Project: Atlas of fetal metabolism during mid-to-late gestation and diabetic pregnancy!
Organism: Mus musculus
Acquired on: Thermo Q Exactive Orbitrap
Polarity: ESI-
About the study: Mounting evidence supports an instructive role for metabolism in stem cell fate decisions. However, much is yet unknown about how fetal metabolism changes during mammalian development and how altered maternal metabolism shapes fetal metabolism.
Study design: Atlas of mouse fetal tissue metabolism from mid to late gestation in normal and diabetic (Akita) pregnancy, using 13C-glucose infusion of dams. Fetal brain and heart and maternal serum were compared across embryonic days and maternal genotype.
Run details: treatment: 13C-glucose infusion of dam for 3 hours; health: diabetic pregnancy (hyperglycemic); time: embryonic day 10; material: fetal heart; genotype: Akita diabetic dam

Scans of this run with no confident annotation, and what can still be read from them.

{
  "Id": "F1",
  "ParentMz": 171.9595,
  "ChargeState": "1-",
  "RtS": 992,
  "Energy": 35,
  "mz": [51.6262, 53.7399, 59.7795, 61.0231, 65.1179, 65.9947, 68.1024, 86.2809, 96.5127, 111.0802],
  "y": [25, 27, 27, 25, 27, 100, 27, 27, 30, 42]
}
Likely inorganic or metal-containing ion. A better scan would help confirm this. Estimated probability 0.78.

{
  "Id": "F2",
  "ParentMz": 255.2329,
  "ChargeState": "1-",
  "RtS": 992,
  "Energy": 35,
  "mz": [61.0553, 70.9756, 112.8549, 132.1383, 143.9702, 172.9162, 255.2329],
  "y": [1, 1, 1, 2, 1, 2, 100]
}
Tentative composition C16H31O2-.

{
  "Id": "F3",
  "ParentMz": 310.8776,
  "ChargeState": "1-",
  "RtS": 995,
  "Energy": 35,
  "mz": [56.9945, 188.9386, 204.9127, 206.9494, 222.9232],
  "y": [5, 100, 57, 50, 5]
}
Likely inorganic or metal-containing ion. Estimated probability 0.80.

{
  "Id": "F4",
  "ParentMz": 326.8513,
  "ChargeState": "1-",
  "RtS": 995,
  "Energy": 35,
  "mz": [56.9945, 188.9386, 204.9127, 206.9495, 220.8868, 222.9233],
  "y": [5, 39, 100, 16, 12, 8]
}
Likely inorganic or metal-containing ion. Estimated probability 0.80.

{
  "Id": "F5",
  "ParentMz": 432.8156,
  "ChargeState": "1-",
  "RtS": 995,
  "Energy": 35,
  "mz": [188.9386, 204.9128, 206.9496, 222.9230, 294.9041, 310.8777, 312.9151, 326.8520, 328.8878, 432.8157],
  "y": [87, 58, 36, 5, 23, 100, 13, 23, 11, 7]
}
Likely inorganic or metal-containing ion. Estimated probability 0.80.

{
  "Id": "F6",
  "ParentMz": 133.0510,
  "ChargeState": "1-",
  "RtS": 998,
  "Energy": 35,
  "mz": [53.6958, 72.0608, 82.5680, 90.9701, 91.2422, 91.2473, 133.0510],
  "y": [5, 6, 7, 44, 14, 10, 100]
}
Tentative composition C5H9O4-. A better scan would help confirm this.

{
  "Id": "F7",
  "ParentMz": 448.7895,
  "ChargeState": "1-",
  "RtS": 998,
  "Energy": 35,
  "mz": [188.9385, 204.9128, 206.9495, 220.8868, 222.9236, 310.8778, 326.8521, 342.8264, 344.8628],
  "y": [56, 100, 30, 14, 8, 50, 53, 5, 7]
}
Likely inorganic or metal-containing ion. Estimated probability 0.80.

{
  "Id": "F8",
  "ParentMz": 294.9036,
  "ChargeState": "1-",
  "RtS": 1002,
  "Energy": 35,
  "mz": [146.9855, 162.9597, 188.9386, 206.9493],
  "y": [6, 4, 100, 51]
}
Likely inorganic or metal-containing ion. Estimated probability 0.80.
